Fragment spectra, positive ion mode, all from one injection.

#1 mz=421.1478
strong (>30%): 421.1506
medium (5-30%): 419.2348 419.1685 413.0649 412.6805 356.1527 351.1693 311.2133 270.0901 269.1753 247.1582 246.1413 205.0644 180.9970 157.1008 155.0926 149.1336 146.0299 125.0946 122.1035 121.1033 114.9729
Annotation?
Tentative composition C20H22N4NaO5+. Another ion of the same compound would help confirm this. Retention 3.8 min.

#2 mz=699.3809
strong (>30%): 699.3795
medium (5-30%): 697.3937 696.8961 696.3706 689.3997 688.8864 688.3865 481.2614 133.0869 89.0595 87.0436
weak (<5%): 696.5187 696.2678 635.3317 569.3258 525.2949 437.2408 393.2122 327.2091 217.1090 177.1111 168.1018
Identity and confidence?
Small ions: 89.0595 C4H9O2+, 87.0436 C4H7O2+. Retention 3.3 min.

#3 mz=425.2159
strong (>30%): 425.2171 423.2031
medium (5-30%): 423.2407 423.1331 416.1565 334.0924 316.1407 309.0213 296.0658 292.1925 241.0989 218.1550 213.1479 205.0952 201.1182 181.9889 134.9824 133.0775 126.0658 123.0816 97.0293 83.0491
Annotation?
Small ions: 126.0658 C5H8N3O+. Retention 3.7 min.

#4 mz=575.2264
strong (>30%): 337.1041 [C18H18NaO5+] 261.1080 [C13H18NaO4+]
medium (5-30%): 338.1067 262.1124
weak (<5%): 339.1080
Which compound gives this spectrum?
Tentative composition C31H36NaO9+. (p = 0.60). Retention 3.9 min.

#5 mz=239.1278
strong (>30%): 163.0744 [C10H11O2+] 105.0335 [C7H5O+]
medium (5-30%): 239.1260 [precursor] 164.0778
weak (<5%): 214.9697 199.1070 181.0158 169.1057 165.0838 134.9951 123.1156 106.0282 95.0506 84.9573
What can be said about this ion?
Likely formula C13H18O4 ([M+H]+, ion C13H19O4+). Likely class: Benzene and substituted derivatives. A better scan would help confirm this. (p = 0.93). Retention 3.8 min.
Possible structures for C13H18O4 [M+H]+ (probability): 1-(2-hydroxypropoxy)propan-2-yl benzoate, CC(O)COCC(C)OC(=O)c1ccccc1 17%; 1-(1-hydroxypropan-2-yloxy)propan-2-yl benzoate, CC(CO)OCC(C)OC(=O)c1ccccc1 8%; 2-(2-hydroxypropoxy)propyl benzoate, CC(O)COC(C)COC(=O)c1ccccc1 8%; 3-(3-hydroxypropoxy)propyl benzoate, O=C(OCCCOCCCO)c1ccccc1 5%; 2-(1-hydroxypropan-2-yloxy)propyl benzoate, CC(CO)OC(C)COC(=O)c1ccccc1 4%; other 58%

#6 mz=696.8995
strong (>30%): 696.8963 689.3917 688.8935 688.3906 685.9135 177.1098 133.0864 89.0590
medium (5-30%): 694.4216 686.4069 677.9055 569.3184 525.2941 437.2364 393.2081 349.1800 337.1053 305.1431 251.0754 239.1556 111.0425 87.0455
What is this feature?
Small ions: 133.0864 C6H13O3+, 89.0590 C4H9O2+. Retention 3.3 min.

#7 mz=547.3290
strong (>30%): 547.3276 [precursor] 337.1044 [C18H15N3O4+•]
medium (5-30%): 528.9488 526.9899 448.1438 422.2384 420.2404 383.0002 372.9588 338.1079 298.1685 [C18H22N2O2+•] 272.1541 253.1661 [C12H21N4O2+] 236.1564 236.1043 233.1652 [C14H21N2O+] 233.0773 231.0845 178.7877 146.0743 117.9621 97.0729
What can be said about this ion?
Tentative composition C32H43N4O4+. A better scan would help confirm this. (p = 0.65). Retention 3.7 min.

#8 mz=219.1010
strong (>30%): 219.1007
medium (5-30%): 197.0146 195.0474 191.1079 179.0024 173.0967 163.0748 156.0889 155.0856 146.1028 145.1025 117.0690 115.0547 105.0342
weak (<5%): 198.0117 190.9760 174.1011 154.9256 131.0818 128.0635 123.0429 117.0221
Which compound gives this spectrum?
The ion is C13H15O3+. Retention 3.5 min.

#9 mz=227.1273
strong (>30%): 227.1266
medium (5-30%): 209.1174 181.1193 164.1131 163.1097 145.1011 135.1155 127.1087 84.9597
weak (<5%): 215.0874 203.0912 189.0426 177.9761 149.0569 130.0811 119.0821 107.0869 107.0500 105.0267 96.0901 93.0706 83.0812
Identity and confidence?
Tentative composition C12H19O4+. Retention 3.5 min.

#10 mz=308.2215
strong (>30%): 308.2216 [precursor]
medium (5-30%): 290.2119 [C18H28NO2+] 136.0762 [C8H10NO+]
weak (<5%): 291.2140 291.1913 262.2097 262.1761 252.1626 224.0789 201.0693 193.1335 192.1372 [C12H18NO+] 179.1324 170.9900 147.1143 125.0955 [C8H13O+] 123.0790 122.0592 [C7H8NO+] 122.0417 110.0567 107.0867 99.0474
Identity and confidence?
Likely formula C18H29NO3 ([M+H]+, ion C18H30NO3+). (p = 0.84). Retention 3.6 min.
Possible structures for C18H29NO3 [M+H]+ (probability): O=C(O)CC1(CN2CC3(CCCCC3)CC2=O)CCCCC1 38%; CC(=O)CCCCCCCCCCc1c(O)ccc(C)[n+]1[O-] 10%; other 52%

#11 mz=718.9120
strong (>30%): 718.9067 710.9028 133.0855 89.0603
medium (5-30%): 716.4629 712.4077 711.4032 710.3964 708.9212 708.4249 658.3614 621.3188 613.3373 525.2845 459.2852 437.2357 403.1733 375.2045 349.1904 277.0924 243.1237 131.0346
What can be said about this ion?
Small ions: 89.0603 C4H9O2+. Retention 3.4 min.

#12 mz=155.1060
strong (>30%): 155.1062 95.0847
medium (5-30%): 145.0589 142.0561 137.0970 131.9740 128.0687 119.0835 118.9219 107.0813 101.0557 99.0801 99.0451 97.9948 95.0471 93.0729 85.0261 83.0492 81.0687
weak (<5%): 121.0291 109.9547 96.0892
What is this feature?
Likely formula C9H14O2 ([M+H]+, ion C9H15O2+). Retention 3.6 min.

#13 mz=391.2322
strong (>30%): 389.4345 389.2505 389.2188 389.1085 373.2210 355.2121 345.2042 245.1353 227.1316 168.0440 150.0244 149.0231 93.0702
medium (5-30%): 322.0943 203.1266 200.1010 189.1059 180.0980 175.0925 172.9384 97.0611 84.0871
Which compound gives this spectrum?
Tentative composition C19H35O8+. A better scan would help confirm this. Retention 3.8 min.

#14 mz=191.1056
strong (>30%): 191.1065 [precursor] 163.0755 [C10H11O2+] 145.1000 [C11H13+] 117.0698 [C9H9+]
medium (5-30%): 149.0548 146.1037 118.0763 105.0674 91.0541 [C7H7+]
weak (<5%): 175.0372 173.0988 160.9972 136.0747 130.0750 123.0806 [C8H11O+] 115.0481 107.0465 87.8736
Which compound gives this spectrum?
Likely formula C12H14O2 ([M+H]+, ion C12H15O2+). A better scan would help confirm this. (p = 0.74). Retention 3.5 min.

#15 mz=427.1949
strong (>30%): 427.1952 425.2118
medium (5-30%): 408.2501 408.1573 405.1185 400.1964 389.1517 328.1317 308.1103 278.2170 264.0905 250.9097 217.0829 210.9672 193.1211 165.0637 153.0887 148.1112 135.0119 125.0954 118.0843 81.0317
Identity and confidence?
Tentative composition C19H32NaO9+. Another ion of the same compound would help confirm this. Retention 3.7 min.

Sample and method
Organism or sample type: Homo sapiens
Acquired on: maXis
Preparation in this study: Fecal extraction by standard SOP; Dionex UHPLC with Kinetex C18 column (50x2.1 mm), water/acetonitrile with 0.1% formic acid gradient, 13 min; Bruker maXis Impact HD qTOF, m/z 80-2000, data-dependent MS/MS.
Material: feces
Project: Danone fermentation study
